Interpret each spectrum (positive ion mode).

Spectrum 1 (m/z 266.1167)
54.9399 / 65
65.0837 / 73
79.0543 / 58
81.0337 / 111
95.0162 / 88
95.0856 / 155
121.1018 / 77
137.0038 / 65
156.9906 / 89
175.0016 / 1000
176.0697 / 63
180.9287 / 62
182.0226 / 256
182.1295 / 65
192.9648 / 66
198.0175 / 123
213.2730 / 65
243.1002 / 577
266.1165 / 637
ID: Fragments with one fitting formula: 121.1018 C9H13+, 95.0856 C7H11+, 81.0337 C5H5O+, 79.0543 C6H7+. No confident formula. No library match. Eluted at 253 s.

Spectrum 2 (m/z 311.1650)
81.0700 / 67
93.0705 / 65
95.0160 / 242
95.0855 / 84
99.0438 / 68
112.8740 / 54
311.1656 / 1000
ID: Ion formula probably C20H23O3+. The call may need more than this one scan. Eluted at 254 s.

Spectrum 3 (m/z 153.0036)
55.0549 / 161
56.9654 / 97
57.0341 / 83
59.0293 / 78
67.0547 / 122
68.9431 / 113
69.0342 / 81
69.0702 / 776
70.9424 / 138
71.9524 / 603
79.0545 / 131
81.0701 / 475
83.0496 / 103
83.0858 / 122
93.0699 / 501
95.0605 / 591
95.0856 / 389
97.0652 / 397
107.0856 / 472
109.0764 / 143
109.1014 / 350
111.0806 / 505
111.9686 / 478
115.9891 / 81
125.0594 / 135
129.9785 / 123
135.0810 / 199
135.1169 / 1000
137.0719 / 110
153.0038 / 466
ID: No confident formula. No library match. Eluted at 255 s.

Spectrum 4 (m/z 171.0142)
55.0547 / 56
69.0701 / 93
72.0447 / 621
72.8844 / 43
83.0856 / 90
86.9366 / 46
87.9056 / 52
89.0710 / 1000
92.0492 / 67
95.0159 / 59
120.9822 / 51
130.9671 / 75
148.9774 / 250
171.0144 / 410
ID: No confident formula. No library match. Eluted at 256 s.

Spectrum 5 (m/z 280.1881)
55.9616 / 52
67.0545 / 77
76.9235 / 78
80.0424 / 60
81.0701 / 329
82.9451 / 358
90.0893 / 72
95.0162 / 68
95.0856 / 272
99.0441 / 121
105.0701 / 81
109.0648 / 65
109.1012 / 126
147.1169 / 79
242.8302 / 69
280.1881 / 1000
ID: Fragments with one fitting formula: 109.1012 C8H13+, 99.0441 C5H7O2+, 95.0856 C7H11+, 81.0701 C6H9+, 67.0545 C5H7+. No confident formula. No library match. Eluted at 256 s.

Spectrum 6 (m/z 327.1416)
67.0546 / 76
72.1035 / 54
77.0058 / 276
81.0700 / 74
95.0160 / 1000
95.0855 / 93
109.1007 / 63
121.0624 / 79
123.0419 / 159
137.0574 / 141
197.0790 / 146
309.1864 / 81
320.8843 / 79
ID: Ion formula probably C14H24NaO7+. The call may need more than this one scan. Much of the strong signal is not assigned to this ion. Eluted at 258 s.

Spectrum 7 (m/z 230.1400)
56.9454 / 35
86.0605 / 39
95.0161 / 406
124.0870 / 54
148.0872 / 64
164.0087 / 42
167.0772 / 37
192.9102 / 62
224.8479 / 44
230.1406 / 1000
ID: Fragments with one fitting formula: 124.0870 C6H10N3+, 86.0605 C4H8NO+. No confident formula. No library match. Eluted at 260 s.

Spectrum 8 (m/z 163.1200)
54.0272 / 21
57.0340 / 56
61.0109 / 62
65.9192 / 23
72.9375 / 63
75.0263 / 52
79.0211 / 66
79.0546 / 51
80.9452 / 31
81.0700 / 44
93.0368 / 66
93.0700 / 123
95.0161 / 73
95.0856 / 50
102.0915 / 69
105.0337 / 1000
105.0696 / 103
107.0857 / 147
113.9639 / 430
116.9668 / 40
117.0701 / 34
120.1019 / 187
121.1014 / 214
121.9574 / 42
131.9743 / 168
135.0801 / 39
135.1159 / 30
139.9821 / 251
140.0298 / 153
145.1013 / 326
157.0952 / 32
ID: Fragments with one fitting formula: 120.1019 C5H14NO2+, 102.0915 C5H12NO+. No confident formula. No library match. Eluted at 264 s.

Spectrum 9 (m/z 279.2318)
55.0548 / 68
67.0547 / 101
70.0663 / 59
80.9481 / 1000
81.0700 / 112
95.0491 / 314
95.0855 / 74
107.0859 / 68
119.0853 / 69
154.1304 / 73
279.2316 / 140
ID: Likely formula C18H30O2 ([M+H]+, ion C18H31O2+). Eluted at 265 s.

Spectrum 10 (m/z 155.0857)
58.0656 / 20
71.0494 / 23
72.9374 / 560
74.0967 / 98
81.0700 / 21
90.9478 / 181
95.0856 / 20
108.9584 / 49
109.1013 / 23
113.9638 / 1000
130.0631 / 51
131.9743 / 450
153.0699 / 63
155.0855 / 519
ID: Ion formula probably C12H11+. May be an in-source fragment. Much of the strong signal is not assigned to this ion. Eluted at 270 s.

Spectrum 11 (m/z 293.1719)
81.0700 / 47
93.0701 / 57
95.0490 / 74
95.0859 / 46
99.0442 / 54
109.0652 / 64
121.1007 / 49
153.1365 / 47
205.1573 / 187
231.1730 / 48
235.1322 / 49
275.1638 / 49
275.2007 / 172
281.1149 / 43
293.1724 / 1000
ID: Ion formula probably C15H26NaO4+. The call may need more than this one scan. Estimated probability 0.73. Eluted at 271 s.
Peak formulas, by exact mass: 81.0700: C6H9+; 93.0701: C7H9+; 95.0490: C6H7O+; 95.0859: C7H11+; 99.0442: C5H7O2+; 109.0652: C7H9O+; 121.1007: C9H13+; 205.1573: C12H22NaO+ (loss of C3H4O3); 231.1730: C14H24NaO+ (loss of CH2O3); 293.1724: C15H26NaO4+ (precursor)

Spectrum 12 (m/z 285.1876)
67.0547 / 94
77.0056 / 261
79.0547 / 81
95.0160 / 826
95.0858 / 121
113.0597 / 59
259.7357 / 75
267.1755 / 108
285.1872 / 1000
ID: Fragments with one fitting formula: 113.0597 C6H9O2+, 95.0858 C7H11+, 79.0547 C6H7+, 67.0547 C5H7+. Formula candidates: C16H29O2S+ (score 0.30, explains 81%). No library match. Eluted at 271 s.

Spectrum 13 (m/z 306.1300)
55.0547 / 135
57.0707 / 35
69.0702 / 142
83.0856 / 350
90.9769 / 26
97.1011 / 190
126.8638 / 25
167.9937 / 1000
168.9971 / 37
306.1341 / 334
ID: Formula candidates: C12H24N3O2S2+ (score 0.53, explains 87%). If right, neutral C12H23N3O2S2, [M+H]+. Under C12H24N3O2S2+: fragment formulas: 167.9937 C7H6NS2+, 97.1011 C7H13+, 83.0856 C6H11+, 69.0702 C5H9+, 55.0547 C4H7+. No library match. Eluted at 272 s.

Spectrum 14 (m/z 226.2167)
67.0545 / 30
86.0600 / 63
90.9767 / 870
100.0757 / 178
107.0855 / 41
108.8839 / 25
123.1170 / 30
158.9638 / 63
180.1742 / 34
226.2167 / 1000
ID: Composition C14H28NO+; not identified further. A better scan would help confirm this. Eluted at 272 s.

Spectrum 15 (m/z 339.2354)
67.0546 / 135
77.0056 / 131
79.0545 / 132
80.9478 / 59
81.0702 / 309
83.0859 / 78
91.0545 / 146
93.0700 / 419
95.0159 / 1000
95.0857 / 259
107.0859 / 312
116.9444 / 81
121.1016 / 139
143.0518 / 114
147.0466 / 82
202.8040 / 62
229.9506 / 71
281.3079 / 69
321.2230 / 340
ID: Fragments with one fitting formula: 121.1016 C9H13+, 107.0859 C8H11+, 95.0857 C7H11+, 93.0700 C7H9+, 91.0545 C7H7+, 83.0859 C6H11+, 81.0702 C6H9+, 79.0545 C6H7+, 67.0546 C5H7+. No confident formula. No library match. Eluted at 275 s.

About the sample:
Organism or sample type: Rattus
Mass spectrometer: Q Exactive
Preparation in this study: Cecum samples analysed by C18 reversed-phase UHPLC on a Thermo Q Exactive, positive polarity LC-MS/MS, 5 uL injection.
Run details: method: C18 reversed-phase UHPLC, Q Exactive, positive mode; material: standard mix; run type: standard
Dataset: SEED - Rat Cecum
Tags: SEED, CMI, rat, cecum
Repository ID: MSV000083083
